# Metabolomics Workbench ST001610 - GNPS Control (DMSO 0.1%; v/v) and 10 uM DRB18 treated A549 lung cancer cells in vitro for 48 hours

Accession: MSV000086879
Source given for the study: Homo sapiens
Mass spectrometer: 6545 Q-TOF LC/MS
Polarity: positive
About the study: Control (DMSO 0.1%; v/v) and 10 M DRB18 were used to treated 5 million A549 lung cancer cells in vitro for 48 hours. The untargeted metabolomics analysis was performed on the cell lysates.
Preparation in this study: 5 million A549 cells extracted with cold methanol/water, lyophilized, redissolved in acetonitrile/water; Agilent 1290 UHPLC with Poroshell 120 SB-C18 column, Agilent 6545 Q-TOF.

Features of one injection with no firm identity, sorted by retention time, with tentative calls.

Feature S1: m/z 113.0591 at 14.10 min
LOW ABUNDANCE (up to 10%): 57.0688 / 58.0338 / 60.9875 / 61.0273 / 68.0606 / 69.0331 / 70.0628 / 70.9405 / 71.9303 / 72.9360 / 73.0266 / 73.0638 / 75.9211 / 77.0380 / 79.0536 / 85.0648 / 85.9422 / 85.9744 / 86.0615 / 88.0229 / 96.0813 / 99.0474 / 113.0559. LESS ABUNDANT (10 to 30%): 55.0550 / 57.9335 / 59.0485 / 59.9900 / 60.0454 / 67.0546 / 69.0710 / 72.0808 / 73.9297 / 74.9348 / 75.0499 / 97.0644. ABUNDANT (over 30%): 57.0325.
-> Tentative composition C6H9O2+.
Fragment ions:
  85.0648 C5H9O+ (CO lost)
  69.0331 C4H5O+ (C2H4O lost)
  67.0546 C5H7+ (CH2O2 lost)
  59.0485 C3H7O+ (C3H2O lost)
  57.0688 C4H9+ (C2O2 lost)
  57.0325 C3H5O+ (C3H4O lost)
  55.0550 C4H7+ (C2H2O2 lost)

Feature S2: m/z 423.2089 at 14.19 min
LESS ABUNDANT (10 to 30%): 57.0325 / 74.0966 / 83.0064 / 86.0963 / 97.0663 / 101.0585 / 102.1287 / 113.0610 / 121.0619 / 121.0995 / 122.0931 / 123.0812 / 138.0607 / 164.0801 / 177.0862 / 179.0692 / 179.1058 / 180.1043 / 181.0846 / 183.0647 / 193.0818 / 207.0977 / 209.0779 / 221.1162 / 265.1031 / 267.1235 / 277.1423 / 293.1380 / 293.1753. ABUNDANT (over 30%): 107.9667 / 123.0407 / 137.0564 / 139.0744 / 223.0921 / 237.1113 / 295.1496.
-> By mass alone: 123.0812 C8H11O+, 86.0963 C5H12N+, 74.0966 C4H12N+, 57.0325 C3H5O+. Commonly read as 86.0963 (leucine or isoleucine immonium), though other structures fit.

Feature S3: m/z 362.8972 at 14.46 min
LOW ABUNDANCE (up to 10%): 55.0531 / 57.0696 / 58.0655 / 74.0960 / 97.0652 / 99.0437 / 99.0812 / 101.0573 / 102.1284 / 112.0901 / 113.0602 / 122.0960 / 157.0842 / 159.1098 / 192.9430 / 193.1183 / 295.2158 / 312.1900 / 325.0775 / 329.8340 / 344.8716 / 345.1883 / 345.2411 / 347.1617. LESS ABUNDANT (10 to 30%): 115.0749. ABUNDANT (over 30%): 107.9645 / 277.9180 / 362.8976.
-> By mass alone: 122.0960 C8H12N+, 113.0602 C6H9O2+, 102.1284 C6H16N+, 99.0812 C6H11O+, 97.0652 C6H9O+, 74.0960 C4H12N+, 58.0655 C3H8N+, 57.0696 C4H9+.

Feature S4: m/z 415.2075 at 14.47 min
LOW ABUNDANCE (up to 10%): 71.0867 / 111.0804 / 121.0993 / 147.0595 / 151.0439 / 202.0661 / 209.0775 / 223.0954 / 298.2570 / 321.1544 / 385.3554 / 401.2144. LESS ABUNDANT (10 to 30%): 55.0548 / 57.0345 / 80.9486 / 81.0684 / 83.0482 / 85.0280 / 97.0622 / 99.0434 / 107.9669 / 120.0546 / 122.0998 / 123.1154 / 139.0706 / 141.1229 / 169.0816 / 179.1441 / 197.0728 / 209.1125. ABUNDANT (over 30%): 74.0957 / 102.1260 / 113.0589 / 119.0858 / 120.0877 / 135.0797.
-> By mass alone: 119.0858 C9H11+, 85.0280 C4H5O2+, 74.0957 C4H12N+, 55.0548 C4H7+.

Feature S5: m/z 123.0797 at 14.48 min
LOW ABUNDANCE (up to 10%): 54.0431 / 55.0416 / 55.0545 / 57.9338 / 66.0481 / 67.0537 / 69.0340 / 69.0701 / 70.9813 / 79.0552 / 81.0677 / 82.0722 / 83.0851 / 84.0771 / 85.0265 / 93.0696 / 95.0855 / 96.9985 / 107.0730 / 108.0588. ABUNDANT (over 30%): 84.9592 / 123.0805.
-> Tentative composition C8H11O+.

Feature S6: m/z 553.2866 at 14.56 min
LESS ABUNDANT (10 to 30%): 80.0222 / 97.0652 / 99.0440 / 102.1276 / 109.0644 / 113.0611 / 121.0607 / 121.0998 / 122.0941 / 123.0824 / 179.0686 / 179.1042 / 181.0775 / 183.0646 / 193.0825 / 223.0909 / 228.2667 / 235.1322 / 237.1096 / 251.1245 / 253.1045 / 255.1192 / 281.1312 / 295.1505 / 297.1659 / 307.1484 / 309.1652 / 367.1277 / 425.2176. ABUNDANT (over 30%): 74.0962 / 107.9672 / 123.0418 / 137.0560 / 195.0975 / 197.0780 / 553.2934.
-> By mass alone: 102.1276 C6H16N+, 97.0652 C6H9O+, 74.0962 C4H12N+.

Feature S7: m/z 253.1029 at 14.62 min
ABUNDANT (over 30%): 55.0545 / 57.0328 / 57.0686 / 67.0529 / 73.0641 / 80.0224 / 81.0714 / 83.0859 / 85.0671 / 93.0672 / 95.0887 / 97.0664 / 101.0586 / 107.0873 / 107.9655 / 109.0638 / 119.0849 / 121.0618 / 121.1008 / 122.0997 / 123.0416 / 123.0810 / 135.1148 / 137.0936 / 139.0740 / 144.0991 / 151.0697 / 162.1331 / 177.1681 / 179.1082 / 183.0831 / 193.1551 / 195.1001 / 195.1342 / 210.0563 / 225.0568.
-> By mass alone: 123.0810 C8H11O+, 121.1008 C9H13+, 57.0328 C3H5O+, 55.0545 C4H7+.

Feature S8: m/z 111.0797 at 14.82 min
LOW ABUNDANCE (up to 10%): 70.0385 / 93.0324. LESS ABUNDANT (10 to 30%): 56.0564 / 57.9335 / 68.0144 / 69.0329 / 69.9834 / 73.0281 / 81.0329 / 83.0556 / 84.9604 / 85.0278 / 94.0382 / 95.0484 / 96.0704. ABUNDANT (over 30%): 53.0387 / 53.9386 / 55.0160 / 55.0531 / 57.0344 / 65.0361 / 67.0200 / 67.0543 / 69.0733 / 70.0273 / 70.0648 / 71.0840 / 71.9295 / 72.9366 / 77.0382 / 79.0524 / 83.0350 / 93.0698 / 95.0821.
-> Precursor loses H2O to 93.0698, CH4O to 79.0524, C3H6 to 69.0329, C4H8 to 55.0160. By mass alone: 93.0698 C7H9+, 70.0648 C4H8N+, 67.0543 C5H7+, 57.0344 C3H5O+, 55.0531 C4H7+, 53.0387 C4H5+. Commonly read as 70.0648 (proline immonium), though other structures fit.

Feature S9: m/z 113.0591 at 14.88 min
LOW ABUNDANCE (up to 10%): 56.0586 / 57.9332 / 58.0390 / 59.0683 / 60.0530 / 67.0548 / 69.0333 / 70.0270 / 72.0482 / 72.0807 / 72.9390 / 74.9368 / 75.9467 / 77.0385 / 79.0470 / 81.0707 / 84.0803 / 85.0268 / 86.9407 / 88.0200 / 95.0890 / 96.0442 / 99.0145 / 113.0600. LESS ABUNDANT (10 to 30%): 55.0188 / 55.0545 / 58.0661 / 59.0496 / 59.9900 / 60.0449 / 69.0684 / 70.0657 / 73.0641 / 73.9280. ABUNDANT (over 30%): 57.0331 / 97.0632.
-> Possibly a dimer of the ion at 57.0331. Precursor loses CO2 to 69.0684. By mass alone: 81.0707 C6H9+, 67.0548 C5H7+, 59.0496 C3H7O+, 57.0331 C3H5O+, 55.0545 C4H7+.

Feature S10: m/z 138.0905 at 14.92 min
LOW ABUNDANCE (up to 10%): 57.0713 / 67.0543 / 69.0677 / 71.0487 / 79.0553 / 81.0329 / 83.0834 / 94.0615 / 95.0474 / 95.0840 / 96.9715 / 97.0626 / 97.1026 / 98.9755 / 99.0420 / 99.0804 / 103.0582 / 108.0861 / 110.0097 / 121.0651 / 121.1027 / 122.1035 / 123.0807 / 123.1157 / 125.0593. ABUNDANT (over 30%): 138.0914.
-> Precursor loses HNCO to 95.0840. By mass alone: 123.0807 C8H11O+, 121.0651 C8H9O+, 67.0543 C5H7+.

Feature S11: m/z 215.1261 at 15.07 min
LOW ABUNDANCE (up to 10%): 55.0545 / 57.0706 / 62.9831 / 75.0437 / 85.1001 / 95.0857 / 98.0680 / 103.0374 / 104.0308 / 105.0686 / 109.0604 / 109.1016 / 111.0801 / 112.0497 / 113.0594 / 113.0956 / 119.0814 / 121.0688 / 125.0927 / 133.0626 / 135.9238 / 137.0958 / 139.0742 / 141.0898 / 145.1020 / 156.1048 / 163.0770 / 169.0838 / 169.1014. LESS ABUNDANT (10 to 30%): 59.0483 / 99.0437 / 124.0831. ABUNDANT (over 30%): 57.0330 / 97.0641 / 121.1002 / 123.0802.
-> By mass alone: 121.1002 C9H13+, 95.0857 C7H11+, 85.1001 C6H13+, 59.0483 C3H7O+, 57.0706 C4H9+, 57.0330 C3H5O+, 55.0545 C4H7+.

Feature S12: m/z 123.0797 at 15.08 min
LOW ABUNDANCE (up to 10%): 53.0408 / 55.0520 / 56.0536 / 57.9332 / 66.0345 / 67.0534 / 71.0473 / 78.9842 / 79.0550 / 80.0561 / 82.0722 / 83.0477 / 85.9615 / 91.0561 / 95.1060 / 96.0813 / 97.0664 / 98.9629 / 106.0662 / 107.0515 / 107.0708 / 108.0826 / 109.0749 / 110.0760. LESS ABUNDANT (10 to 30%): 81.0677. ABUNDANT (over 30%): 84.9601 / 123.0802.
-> Precursor loses C2H2O to 81.0677. By mass alone: 79.0550 C6H7+, 67.0534 C5H7+.

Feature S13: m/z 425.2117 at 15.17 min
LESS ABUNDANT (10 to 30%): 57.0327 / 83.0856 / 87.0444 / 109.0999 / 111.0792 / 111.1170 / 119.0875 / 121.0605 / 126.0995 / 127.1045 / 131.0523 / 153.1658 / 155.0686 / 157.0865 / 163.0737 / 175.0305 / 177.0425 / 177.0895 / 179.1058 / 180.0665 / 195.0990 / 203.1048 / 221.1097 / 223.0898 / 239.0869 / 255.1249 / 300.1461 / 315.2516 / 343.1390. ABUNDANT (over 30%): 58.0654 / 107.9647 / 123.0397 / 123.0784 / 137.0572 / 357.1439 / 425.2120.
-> By mass alone: 157.0865 C8H13O3+, 111.1170 C8H15+, 87.0444 C4H7O2+, 83.0856 C6H11+, 58.0654 C3H8N+, 57.0327 C3H5O+.

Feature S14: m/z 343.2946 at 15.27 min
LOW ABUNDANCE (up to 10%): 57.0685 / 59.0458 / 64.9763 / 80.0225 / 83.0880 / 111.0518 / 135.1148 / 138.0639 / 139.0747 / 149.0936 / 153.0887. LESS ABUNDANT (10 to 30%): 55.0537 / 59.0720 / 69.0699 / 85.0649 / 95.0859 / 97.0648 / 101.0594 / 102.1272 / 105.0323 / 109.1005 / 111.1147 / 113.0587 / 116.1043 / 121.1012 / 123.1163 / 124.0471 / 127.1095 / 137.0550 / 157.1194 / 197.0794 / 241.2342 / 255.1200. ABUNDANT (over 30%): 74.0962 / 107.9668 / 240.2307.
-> By mass alone: 123.1163 C9H15+, 121.1012 C9H13+, 109.1005 C8H13+, 102.1272 C6H16N+, 95.0859 C7H11+, 74.0962 C4H12N+, 69.0699 C5H9+, 55.0537 C4H7+.

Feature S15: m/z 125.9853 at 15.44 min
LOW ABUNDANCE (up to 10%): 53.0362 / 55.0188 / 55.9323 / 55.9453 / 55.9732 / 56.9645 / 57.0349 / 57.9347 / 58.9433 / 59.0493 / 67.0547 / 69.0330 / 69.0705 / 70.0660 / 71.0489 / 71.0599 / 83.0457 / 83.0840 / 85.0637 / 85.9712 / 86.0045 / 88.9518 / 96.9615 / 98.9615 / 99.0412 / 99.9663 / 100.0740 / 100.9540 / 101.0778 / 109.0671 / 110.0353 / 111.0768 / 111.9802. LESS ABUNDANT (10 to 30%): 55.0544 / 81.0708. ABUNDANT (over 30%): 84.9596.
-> Unassigned.

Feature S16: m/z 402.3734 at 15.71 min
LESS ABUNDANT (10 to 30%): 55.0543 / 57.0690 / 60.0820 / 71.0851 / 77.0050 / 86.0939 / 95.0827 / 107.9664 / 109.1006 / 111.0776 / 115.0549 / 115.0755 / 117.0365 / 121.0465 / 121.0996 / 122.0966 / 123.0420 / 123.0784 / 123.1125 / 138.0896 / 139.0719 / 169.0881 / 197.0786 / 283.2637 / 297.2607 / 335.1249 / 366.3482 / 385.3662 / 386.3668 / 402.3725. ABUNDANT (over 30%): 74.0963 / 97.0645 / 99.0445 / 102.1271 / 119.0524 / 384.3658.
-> Tentative composition C27H48NO+. Much of the strong signal is not assigned to this ion.
